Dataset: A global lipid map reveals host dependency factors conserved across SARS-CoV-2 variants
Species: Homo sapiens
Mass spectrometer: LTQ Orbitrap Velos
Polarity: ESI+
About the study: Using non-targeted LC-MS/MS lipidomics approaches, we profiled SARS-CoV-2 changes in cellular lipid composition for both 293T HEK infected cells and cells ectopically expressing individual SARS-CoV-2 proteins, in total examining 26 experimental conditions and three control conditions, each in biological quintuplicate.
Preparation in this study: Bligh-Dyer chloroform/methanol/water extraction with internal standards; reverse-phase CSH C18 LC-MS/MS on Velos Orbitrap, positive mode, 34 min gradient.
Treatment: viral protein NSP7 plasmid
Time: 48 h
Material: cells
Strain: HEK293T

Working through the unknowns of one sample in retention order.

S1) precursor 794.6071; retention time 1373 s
strong (>30%): 146.9828 [C2H5NaO4P+] 735.5347 [C41H77NaO7P+]
medium (5-30%): 279.2701 [C19H35O+] 589.5592 [C39H73O3+] 611.5413 307.3016 [C21H39O+] 794.6083 [precursor] 653.5521 164.0094 [C2H8NNaO4P+] 95.0861 [C7H11+]
weak (<5%): 121.1019 [C9H13+] 631.5700 [C41H75O4+] 135.1177 [C10H15+] 109.1018 [C8H13+] 97.1018 [C7H13+]
What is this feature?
Tentatively the lipid PC O-36:2 (C44H86NO7P, [M+Na]+). (p = 0.65)

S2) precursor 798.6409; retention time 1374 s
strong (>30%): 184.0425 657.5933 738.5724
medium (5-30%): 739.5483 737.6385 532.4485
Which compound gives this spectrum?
Best ion formula, uncertain: C46H89NO7P+.

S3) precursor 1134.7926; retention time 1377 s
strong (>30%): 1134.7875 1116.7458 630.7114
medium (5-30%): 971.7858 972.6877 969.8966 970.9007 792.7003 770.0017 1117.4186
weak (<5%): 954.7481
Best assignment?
Best ion formula, uncertain: C60H112NO18+. A better scan would help confirm this.

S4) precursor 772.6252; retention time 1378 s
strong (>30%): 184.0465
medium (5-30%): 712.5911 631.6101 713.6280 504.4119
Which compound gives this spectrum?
Best ion formula, uncertain: C44H87NO7P+.

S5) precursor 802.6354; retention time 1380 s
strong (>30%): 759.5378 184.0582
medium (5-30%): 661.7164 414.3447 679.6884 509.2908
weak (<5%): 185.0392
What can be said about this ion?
Best ion formula, uncertain: C45H89NO8P+. Some main peaks are unassigned, so the spectrum may be mixed.

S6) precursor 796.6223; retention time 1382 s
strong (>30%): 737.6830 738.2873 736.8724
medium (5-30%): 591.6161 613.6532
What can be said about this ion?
Best ion formula, uncertain: C44H88NNaO7P+. A better scan would help confirm this. Some main peaks are unassigned, so the spectrum may be mixed.

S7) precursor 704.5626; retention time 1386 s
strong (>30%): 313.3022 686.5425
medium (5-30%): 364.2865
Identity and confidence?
Best ion formula, uncertain: C39H79NO7P+.

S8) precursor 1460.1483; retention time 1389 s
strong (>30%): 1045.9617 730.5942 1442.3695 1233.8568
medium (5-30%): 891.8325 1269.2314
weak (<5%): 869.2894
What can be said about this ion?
Composition C82H161N2O14P2+; not identified further. This ion alone may not settle the call. Some main peaks are unassigned, so the spectrum may be mixed.

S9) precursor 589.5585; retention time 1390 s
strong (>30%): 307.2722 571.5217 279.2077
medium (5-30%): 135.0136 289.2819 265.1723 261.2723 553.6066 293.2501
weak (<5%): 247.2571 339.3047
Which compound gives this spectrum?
Composition C39H73O3+; not identified further. A better scan would help confirm this. Some main peaks are unassigned, so the spectrum may be mixed.

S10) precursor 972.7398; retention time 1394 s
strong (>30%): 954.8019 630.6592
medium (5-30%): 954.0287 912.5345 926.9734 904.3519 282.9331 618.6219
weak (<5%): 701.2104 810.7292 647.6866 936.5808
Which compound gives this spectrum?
Best ion formula, uncertain: C54H102NO13+. A better scan would help confirm this.

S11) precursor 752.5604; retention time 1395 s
strong (>30%): 709.5186 [C39H75NaO7P+] 164.0094 [C2H8NNaO4P+] 120.9668 307.3014 [C21H39O+] 589.5591 [C39H73O3+]
medium (5-30%): 441.2403 [C21H39NaO6P+] 611.5411 [C39H72NaO3+] 145.9987 [C2H6NNaO3P+] 752.5604 [precursor] 95.0861 [C7H11+] 135.1177 [C10H15+] 121.1019 [C9H13+] 250.2546 [C17H32N+] 97.0654 [C6H9O+] 97.1018 [C7H13+] 109.1018 [C8H13+] 445.2717 [C21H43NaO6P+] 414.2770 [C20H42NNaO4P+] 265.2542 [C18H33O+] 279.2700 [C19H35O+] 629.5525 [C39H74NaO4+]
weak (<5%): 149.1334 [C11H17+] 111.1175 [C8H15+] 289.2906 [C21H37+] 176.9935 [C3H7NaO5P+] 107.0861 [C8H11+]
Which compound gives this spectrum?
Ion C41H80NNaO7P+, likely [M+Na]+ of C41H80NO7P; structure open. A better scan would help confirm this. (p = 0.82)

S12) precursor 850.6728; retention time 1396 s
strong (>30%): 184.0176 [C7H7NO3P+] 790.5812
medium (5-30%): 791.5986 [C47H84O7P+]
weak (<5%): 709.7081 789.7198 667.6298
Identity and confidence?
Tentatively the lipid PC 42:3 (C50H94NO8P, [M+H-H2O]+). A better scan would help confirm this. (p = 0.69)

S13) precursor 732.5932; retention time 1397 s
strong (>30%): 340.2947 591.5746 [C39H75O3+] 341.2975 339.2914 [C21H39O3+] 184.0744 [C5H15NO4P+] 368.3262
medium (5-30%): 369.3288 367.3225 [C23H43O3+] 336.3281 [C22H42NO+] 393.2985 97.1017 [C7H13+] 95.0860 [C7H11+] 392.2947 [C20H43NO4P+] 295.3203 109.1019 [C8H13+] 294.3168 [C20H40N+] 99.1174 [C7H15+] 394.3002 135.1180 [C10H15+] 293.2849 [C20H37O+] 121.1019 [C9H13+]
weak (<5%): 111.1176 [C8H15+] 113.1332 [C8H17+] 149.1335 [C11H17+] 265.2541 [C18H33O+]
What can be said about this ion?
Best ion formula, uncertain: C41H83NO7P+. (p = 0.81)

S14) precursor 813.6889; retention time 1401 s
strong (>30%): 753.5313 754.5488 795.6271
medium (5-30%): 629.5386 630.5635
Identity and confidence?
Composition C47H94N2O6P+; not identified further. A better scan would help confirm this. Some main peaks are unassigned, so the spectrum may be mixed.

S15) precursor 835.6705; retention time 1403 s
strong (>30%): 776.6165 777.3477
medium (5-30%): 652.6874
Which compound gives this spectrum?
Composition C47H93N2NaO6P+; not identified further. A better scan would help confirm this.

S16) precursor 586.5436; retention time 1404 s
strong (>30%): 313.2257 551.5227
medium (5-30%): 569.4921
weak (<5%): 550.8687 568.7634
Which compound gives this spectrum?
Best ion formula, uncertain: C35H72NO5+. A better scan would help confirm this.

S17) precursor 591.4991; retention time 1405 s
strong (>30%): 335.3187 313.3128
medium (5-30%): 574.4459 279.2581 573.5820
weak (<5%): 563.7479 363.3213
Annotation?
Best ion formula, uncertain: C35H68NaO5+. This ion alone may not settle the call.

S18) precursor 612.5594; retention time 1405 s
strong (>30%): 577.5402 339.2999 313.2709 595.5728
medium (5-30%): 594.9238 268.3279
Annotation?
Best ion formula, uncertain: C37H74NO5+.

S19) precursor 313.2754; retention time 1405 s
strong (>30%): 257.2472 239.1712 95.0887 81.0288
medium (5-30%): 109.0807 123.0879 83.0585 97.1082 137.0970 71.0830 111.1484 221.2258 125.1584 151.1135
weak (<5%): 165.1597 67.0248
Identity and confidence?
Best ion formula, uncertain: C19H37O3+. Some main peaks are unassigned, so the spectrum may be mixed.
